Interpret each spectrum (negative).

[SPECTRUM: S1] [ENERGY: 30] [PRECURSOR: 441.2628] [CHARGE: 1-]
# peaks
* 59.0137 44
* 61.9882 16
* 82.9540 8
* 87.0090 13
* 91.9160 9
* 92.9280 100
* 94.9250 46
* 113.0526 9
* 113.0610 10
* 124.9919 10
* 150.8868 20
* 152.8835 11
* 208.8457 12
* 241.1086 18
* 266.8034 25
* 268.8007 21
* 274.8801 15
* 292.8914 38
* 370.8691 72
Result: Small ions: 113.0610 C6H9O2-, 87.0090 C3H3O3-, 59.0137 C2H3O2-. Elutes at 0.8 min.

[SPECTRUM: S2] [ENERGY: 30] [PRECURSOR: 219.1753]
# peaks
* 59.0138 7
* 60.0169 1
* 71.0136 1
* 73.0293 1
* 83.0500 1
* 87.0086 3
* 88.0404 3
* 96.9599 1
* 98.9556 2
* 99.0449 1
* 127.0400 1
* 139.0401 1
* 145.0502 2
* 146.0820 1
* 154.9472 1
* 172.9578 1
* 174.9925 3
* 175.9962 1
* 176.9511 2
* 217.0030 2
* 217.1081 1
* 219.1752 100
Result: Best ion formula, uncertain: C15H23O-. Elutes at 0.8 min.

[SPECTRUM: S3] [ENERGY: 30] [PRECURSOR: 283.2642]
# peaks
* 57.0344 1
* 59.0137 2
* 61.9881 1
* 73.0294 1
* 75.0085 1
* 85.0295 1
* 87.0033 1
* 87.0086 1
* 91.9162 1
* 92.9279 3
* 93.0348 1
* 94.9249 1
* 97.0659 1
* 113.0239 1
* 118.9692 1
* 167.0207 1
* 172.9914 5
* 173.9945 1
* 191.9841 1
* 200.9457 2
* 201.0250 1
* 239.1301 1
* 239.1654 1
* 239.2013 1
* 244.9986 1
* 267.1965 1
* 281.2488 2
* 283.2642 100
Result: Best ion formula, uncertain: C18H35O2-. Elutes at 0.8 min.

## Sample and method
Sample origin: Homo sapiens
MS platform: Thermo Q Exactive Orbitrap
Preparation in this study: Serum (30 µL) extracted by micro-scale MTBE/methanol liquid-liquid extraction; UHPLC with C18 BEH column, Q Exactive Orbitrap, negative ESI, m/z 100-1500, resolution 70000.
Material: blood serum
Clinical group: healthy control
Treatment: placebo
This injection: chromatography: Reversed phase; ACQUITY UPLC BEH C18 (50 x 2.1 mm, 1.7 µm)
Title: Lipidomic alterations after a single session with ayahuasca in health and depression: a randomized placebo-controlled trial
